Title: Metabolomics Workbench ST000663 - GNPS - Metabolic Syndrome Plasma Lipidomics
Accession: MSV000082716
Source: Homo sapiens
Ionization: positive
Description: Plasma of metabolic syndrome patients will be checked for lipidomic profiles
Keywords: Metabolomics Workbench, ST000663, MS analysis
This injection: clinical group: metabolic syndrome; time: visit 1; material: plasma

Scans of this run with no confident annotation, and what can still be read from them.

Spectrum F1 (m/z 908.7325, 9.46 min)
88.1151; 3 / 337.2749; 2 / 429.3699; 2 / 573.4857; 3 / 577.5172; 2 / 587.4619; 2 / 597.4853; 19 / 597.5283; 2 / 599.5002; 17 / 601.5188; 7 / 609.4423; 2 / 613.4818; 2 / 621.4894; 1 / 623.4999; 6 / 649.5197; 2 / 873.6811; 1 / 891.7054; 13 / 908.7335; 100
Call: The ion is C57H98NO7+.

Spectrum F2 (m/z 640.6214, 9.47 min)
309.2800; 100 (C20H37O2+) / 359.3517; 4 (C22H47O3+) / 371.3177; 2 / 473.3407; 3 / 623.3779; 4 / 623.5992; 63 (C40H79O4+) / 640.6154; 42
Call: [M+NH4]+ of C40H78O4; a weak lead is 3-tetracosanoyloxyhexadecanoic acid, CCCCCCCCCCCCCCCCCCCCCCCC(=O)OC(CCCCCCCCCCCCC)CC(=O)O or something close to it. (p = 0.51).
Chance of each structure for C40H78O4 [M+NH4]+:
  3-tetracosanoyloxyhexadecanoic acid, CCCCCCCCCCCCCCCCCCCCCCCC(=O)OC(CCCCCCCCCCCCC)CC(=O)O 16%
  3-docosanoyloxyoctadecanoic acid, CCCCCCCCCCCCCCCCCCCCCC(=O)OC(CCCCCCCCCCCCCCC)CC(=O)O 12%
  3-icosanoyloxyicosanoic acid, CCCCCCCCCCCCCCCCCCCC(=O)OC(CCCCCCCCCCCCCCCCC)CC(=O)O 7%
  7-docosanoyloxyoctadecanoic acid, CCCCCCCCCCCCCCCCCCCCCC(=O)OC(CCCCCCCCCCC)CCCCCC(=O)O 5%
  3-octadecanoyloxydocosanoic acid, CCCCCCCCCCCCCCCCCCCC(CC(=O)O)OC(=O)CCCCCCCCCCCCCCCCC 3%
  something else 57%

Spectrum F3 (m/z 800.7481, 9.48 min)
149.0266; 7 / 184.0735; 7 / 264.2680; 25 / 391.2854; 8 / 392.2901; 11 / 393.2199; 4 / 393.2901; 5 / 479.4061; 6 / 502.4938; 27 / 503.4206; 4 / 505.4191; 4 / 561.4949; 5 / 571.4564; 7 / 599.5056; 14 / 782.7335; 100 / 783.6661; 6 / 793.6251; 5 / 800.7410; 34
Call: Ion formula probably C52H98NO4+. A better scan would help confirm this.

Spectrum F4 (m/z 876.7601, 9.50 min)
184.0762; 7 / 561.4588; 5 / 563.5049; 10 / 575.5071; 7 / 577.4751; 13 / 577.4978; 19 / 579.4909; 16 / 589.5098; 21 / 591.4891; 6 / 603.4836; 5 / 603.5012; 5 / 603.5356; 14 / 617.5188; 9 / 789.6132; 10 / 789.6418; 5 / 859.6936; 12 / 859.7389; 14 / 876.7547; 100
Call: Neutral losses: NH3 to 859.7389. Formula: undetermined. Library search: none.

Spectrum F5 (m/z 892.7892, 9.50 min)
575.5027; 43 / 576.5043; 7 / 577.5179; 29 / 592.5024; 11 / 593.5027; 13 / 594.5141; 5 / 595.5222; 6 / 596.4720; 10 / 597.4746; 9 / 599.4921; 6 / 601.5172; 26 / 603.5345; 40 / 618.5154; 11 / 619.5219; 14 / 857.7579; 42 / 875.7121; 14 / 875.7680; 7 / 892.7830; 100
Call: Neutral losses: NH3 to 875.7680, H2O + NH3 to 857.7579. Formula: undetermined. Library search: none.

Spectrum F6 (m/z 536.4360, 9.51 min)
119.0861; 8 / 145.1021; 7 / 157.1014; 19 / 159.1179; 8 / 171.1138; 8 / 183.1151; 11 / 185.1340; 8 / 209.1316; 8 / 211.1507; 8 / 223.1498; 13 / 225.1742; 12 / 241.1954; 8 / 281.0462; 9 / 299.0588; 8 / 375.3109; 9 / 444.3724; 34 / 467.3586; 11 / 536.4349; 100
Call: Small ions: 159.1179 C12H15+, 157.1014 C12H13+, 145.1021 C11H13+, 119.0861 C9H11+. Formula: undetermined. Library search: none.

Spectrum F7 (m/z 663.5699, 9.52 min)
135.1167; 3 / 147.1163; 3 / 161.1332; 4 (C12H17+) / 179.1431; 3 / 243.2084; 2 / 277.2151; 12 / 287.2707; 2 / 295.2246; 25 / 369.3526; 100 (C27H45+) / 551.3275; 3 / 663.5643; 27
Call: Ion C45H75O3+, likely [M+H]+ of C45H74O3; structure open. (p = 1.00).
Chance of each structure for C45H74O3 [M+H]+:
  CCCCCc1oc(CCCCCCC(=O)OC2CCC3(C)C(=CCC4C3CCC3(C)C(C(C)CCCC(C)C)CCC43)C2)c(C)c1C 14%
  something else 86%

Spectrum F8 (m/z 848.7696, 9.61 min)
102.1286; 36 / 184.0722; 3 / 431.3669; 3 (C32H47+) / 535.4876; 1 / 538.4965; 2 / 549.3931; 1 / 550.4847; 2 (C34H64NO4+) / 551.4344; 1 / 575.5059; 3 (C37H67O4+) / 577.5130; 3 / 601.5107; 2 / 603.5272; 1 / 760.5905; 2 / 761.5904; 10 / 830.7144; 7 / 845.9268; 1 / 845.9391; 2 / 848.7587; 100
Call: Ion formula probably C53H102NO6+. A better scan would help confirm this. (p = 0.81)

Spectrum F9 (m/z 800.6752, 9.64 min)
161.1297; 4 / 184.0726; 6 (C9H12O4+•) / 391.2821; 6 (C22H40NaO4+) / 491.4005; 5 / 493.4261; 20 / 501.3915; 15 (C30H54NaO4+) / 503.3977; 5 / 519.4347; 8 / 520.5096; 5 / 527.4073; 31 (C32H56NaO4+) / 545.4614; 9 / 547.4709; 5 / 573.4857; 9 (C35H66NaO4+) / 575.4935; 4 / 577.5156; 58 (C35H70NaO4+) / 601.5176; 10 / 782.5723; 4 / 800.6778; 100 (C48H91NNaO6+ precursor)
Call: Ion formula probably C48H91NNaO6+. This ion alone may not settle the call. (p = 0.54)

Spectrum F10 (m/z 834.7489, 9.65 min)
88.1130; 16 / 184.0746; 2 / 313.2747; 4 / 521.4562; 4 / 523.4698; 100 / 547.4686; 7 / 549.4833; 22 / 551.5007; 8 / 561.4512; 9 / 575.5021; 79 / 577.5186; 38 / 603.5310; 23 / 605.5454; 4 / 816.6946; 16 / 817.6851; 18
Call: The ion is C52H100NO6+. A better scan would help confirm this.

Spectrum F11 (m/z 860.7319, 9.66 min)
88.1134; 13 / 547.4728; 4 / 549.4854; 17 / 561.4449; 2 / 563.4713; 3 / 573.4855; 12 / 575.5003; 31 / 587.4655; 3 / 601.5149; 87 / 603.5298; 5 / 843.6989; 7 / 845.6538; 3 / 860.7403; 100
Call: The ion is C53H98NO7+. A better scan would help confirm this.

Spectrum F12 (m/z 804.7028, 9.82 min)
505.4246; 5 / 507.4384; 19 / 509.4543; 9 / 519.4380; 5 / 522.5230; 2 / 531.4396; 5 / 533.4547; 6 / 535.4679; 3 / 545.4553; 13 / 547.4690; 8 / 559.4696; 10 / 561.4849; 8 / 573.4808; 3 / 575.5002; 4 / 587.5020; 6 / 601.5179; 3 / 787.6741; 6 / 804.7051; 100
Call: The ion is C50H94NO6+. A better scan would help confirm this.

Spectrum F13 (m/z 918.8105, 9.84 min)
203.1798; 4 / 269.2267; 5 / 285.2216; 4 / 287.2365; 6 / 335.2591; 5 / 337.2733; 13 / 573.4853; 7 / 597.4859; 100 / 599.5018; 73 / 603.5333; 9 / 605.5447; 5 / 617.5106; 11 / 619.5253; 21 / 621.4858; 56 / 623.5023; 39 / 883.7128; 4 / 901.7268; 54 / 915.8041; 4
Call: Ion formula probably C57H108NO7+. A better scan would help confirm this. Much of the strong signal is not assigned to this ion.

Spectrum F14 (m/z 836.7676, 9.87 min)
88.1139; 27 / 313.2725; 3 / 523.4721; 7 (C33H63O4+) / 549.4875; 15 (C35H65O4+) / 551.5012; 35 / 563.4683; 6 / 577.5173; 100 (C37H69O4+) / 579.5181; 2 / 605.5493; 9 (C39H73O4+) / 819.7045; 9
Call: Ion formula probably C52H102NO6+. A better scan would help confirm this. (p = 0.79)

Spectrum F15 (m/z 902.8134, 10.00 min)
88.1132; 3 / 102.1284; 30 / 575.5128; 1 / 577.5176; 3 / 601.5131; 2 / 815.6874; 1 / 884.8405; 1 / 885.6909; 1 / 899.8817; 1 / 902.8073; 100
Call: Small ions: 102.1284 C6H16N+, 88.1132 C5H14N+. Formula: undetermined. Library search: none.

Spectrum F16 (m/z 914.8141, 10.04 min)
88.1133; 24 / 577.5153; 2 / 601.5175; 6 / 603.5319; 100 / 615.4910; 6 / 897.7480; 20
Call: Ion formula probably C58H108NO6+. The call may need more than this one scan.

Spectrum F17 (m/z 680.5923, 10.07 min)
147.1157; 3 / 161.1306; 3 / 219.2135; 3 / 233.2259; 3 / 243.2127; 3 / 295.2268; 7 (C18H31O3+) / 369.3528; 100 (C27H45+) / 495.2636; 7 / 551.3273; 10 / 607.3810; 7 / 607.4138; 2 / 663.4484; 28 / 663.5496; 7 / 663.5762; 11 (C45H75O3+) / 680.5911; 7 (C45H78NO3+ precursor)
Call: [M+NH4]+ of C45H74O3; a weak lead is CCCc1oc(CCCCCCCCC(=O)OC2CCC3(C)C(=CCC4C3CCC3(C)C(C(C)CCCC(C)C)CCC43)C2)c(C)c1C or something close to it. Likely class: Steroids and steroid derivatives. A better scan would help confirm this. (p = 0.52).
Chance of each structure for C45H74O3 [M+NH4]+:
  CCCCCc1oc(CCCCCCC(=O)OC2CCC3(C)C(=CCC4C3CCC3(C)C(C(C)CCCC(C)C)CCC43)C2)c(C)c1C 12%
  CCCc1oc(CCCCCCCCC(=O)OC2CCC3(C)C(=CCC4C3CCC3(C)C(C(C)CCCC(C)C)CCC43)C2)c(C)c1C 9%
  something else 79%

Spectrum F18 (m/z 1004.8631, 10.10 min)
60.0837; 1 / 88.1154; 1 / 102.1283; 31 / 201.0685; 1 / 228.2692; 1 / 369.3550; 1 / 599.5172; 2 (C43H67O+) / 602.5339; 2 / 870.7648; 1 / 917.8795; 1 / 942.6495; 1 / 945.7872; 1 / 987.7714; 1 / 987.8446; 1 / 1004.8616; 100 (C65H114NO6+ precursor)
Call: Ion formula probably C65H114NO6+. (p = 0.73)

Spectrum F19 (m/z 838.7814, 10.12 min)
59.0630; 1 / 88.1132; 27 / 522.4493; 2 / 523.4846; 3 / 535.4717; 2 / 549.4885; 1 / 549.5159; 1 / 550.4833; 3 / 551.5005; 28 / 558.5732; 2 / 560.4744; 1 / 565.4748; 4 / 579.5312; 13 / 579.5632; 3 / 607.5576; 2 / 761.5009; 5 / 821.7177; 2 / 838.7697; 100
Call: The ion is C52H104NO6+. A better scan would help confirm this.

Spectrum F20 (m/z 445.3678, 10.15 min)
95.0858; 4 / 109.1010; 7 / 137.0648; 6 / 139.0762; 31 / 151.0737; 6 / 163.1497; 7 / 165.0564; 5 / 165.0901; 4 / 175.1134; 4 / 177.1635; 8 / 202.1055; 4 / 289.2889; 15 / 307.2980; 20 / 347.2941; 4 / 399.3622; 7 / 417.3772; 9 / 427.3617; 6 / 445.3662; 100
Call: The ion is C29H49O3+. A better scan would help confirm this.

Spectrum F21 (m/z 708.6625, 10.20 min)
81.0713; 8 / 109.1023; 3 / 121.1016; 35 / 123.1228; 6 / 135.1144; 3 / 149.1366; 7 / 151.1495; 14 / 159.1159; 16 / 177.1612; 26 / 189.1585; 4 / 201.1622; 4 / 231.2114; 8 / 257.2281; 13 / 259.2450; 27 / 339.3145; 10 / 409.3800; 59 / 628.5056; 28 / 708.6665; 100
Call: Ion formula probably C48H86NO2+.

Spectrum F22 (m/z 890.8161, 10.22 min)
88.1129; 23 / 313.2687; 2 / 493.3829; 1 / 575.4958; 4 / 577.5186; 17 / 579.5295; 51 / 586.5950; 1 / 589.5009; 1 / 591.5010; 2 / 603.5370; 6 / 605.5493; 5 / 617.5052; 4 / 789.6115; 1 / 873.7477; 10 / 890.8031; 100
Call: The ion is C56H108NO6+.

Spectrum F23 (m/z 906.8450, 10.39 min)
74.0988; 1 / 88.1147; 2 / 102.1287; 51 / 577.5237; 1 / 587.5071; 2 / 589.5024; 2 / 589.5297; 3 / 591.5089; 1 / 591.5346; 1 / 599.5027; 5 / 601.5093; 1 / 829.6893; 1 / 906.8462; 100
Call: Ion formula probably C57H112NO6+. A better scan would help confirm this. (p = 0.81)

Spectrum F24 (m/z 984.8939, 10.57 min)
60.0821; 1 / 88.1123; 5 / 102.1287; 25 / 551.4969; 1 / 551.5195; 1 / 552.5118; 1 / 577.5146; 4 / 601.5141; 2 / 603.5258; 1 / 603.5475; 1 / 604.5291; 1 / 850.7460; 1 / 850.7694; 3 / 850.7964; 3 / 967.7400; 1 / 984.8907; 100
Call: Small ions: 102.1287 C6H16N+, 88.1123 C5H14N+. Formula: undetermined. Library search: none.

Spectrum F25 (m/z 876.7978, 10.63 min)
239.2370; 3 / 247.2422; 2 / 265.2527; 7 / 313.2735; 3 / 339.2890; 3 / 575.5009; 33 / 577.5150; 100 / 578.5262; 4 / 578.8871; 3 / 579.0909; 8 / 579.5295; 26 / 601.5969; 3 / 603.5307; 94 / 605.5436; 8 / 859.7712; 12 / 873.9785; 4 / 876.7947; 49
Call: The ion is C55H106NO6+. A better scan would help confirm this.
